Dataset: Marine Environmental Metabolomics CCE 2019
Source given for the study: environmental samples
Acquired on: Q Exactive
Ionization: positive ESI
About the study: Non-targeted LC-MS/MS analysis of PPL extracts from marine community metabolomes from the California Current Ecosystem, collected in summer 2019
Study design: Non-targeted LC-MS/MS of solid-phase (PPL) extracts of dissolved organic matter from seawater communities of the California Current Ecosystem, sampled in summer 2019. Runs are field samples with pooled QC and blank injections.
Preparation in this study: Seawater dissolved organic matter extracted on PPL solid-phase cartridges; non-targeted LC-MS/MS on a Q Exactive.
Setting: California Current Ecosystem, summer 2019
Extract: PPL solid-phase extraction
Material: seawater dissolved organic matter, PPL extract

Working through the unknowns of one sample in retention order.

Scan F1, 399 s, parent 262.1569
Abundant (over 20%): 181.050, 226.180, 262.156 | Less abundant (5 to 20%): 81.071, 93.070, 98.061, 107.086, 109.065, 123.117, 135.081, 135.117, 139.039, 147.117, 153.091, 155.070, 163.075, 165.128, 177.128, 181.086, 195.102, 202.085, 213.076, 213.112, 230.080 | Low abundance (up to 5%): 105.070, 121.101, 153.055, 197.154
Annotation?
Neutral losses: HCl to 226.180. By mass alone: 147.117 C11H15+, 135.117 C10H15+, 123.117 C9H15+, 98.061 C5H8NO+, 81.071 C6H9+.

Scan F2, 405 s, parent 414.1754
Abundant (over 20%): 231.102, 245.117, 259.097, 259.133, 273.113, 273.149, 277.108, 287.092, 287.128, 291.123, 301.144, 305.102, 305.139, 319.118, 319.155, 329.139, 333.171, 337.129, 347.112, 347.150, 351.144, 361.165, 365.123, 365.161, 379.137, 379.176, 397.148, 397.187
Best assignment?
Ion C19H28NO9+, likely [M+NH4]+ of C19H24O9; structure open. (p = 0.97)

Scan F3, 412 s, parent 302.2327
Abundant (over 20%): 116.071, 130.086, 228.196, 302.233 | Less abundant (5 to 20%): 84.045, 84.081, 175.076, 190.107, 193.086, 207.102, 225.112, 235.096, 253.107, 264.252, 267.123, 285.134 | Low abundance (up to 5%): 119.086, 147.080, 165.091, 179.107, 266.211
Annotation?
Ion C16H32NO4+, likely [M+H]+ of C16H31NO4; structure open. (p = 0.77)

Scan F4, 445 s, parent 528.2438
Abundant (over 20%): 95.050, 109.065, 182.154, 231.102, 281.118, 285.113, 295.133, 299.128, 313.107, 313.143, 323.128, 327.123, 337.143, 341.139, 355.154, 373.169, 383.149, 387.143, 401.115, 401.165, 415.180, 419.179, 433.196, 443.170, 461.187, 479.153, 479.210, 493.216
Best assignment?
Tentative composition C25H38NO11+. Another ion of the same compound would help confirm this.

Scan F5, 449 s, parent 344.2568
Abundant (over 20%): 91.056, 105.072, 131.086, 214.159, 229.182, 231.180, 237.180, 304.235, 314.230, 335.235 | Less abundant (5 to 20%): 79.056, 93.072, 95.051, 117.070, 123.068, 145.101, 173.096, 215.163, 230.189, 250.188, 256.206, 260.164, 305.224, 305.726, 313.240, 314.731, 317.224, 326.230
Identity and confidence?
By mass alone: 145.101 C11H13+, 131.086 C10H11+, 117.070 C9H9+.

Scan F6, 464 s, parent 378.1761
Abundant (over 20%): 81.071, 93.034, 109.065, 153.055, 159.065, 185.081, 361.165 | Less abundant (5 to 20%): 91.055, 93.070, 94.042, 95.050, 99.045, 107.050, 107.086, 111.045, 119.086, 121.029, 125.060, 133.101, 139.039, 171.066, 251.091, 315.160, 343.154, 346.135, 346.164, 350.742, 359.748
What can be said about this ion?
Ion C16H28NO9+, likely [M+NH4]+ of C16H24O9; structure open. (p = 0.86)

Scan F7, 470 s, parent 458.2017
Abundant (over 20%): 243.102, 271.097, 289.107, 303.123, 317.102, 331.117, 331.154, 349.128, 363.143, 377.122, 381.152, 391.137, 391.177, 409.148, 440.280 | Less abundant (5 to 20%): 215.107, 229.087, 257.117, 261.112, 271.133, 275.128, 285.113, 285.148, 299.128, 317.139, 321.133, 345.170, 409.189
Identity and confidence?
Ion C21H32NO10+, likely [M+NH4]+ of C21H28O10; structure open.

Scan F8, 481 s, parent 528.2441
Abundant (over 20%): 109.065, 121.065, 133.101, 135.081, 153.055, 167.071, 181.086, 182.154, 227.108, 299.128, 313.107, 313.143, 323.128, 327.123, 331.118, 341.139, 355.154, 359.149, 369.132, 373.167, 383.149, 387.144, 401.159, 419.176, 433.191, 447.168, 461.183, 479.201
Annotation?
Tentative composition C25H38NO11+.

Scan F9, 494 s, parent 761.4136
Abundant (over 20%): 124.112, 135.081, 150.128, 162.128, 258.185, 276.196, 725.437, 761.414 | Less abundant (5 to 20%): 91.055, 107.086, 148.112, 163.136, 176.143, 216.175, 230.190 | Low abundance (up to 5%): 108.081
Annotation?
Neutral losses: HCl to 725.437. By mass alone: 162.128 C11H16N+, 150.128 C10H16N+, 148.112 C10H14N+, 124.112 C8H14N+, 107.086 C8H11+.

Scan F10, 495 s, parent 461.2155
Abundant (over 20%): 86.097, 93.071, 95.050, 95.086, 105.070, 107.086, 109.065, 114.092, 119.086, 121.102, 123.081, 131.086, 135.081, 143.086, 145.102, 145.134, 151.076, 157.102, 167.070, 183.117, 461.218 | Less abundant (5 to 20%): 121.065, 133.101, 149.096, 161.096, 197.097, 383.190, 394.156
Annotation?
By mass alone: 114.092 C6H12NO+, 107.086 C8H11+, 105.070 C8H9+, 95.050 C6H7O+, 93.071 C7H9+.

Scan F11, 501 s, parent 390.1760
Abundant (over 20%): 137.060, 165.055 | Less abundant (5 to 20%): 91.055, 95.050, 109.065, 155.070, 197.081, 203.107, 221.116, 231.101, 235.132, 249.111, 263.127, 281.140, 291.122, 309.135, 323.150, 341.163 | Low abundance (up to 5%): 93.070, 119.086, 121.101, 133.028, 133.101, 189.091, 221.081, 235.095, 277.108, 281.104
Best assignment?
Ion C17H28NO9+, likely [M+NH4]+ of C17H24O9; structure open. (p = 0.84)

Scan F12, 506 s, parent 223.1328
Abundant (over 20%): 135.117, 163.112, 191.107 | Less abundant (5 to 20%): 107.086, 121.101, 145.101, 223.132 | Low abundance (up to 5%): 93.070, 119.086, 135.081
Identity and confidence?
Neutral losses: CH4O to 191.107, C2H4O2 to 163.112. Ion formula C13H19O3+; adduct and structure open. A better scan would help confirm this. (p = 0.98)

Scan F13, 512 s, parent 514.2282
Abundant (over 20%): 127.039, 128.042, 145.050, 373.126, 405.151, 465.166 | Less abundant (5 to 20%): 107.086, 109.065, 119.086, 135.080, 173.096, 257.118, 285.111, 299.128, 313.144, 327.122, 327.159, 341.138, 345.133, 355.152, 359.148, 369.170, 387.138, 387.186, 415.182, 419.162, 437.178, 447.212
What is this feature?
Ion C24H36NO11+, likely [M+NH4]+ of C24H32O11; structure open. A better scan would help confirm this. (p = 0.73)

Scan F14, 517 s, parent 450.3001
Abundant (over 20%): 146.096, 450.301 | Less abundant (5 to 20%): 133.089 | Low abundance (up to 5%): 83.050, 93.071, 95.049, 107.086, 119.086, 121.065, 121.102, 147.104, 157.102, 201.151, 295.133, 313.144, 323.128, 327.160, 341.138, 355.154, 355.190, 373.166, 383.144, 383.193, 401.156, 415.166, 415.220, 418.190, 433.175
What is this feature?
Ion C29H40NO3+, likely [M+H]+ of C29H39NO3; structure open. (p = 0.76)

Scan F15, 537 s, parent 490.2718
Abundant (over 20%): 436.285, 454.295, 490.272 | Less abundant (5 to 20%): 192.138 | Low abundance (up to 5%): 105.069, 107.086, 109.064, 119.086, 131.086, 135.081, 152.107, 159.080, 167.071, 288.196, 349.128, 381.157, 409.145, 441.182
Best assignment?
Neutral losses: HCl to 454.295. By mass alone: 131.086 C10H11+, 119.086 C9H11+, 107.086 C8H11+.

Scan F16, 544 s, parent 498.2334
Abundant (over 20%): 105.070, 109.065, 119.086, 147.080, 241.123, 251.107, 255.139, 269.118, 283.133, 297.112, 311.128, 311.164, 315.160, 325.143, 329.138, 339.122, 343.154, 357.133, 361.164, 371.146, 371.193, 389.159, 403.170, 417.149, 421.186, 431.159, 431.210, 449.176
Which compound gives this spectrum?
Tentative composition C24H36NO10+.

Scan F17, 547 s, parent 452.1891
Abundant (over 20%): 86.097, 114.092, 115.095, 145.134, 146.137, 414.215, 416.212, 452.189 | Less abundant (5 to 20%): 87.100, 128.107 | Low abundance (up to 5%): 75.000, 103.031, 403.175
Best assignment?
Neutral losses: HCl to 416.212. By mass alone: 128.107 C7H14NO+, 114.092 C6H12NO+, 86.097 C5H12N+. Often a marker: 86.097 (leucine or isoleucine immonium); isomers are possible.

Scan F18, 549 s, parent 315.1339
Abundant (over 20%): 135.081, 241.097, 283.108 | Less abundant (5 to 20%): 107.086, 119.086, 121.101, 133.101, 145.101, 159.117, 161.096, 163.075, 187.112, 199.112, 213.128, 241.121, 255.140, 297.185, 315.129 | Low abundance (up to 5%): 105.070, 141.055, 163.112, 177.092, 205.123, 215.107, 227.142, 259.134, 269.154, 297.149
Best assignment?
Neutral losses: CH4O to 283.108. Ion C17H19N2O4+, likely [M+H]+ of C17H18N2O4; structure open. (p = 0.90)

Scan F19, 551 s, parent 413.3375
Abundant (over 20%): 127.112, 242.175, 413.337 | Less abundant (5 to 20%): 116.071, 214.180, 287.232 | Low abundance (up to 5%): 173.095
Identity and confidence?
By mass alone: 127.112 C8H15O+, 116.071 C5H10NO2+. Candidate ion formulas, none certain: C23H45N2O4+ 0.65. Top candidate: [M+H]+ of C23H44N2O4.
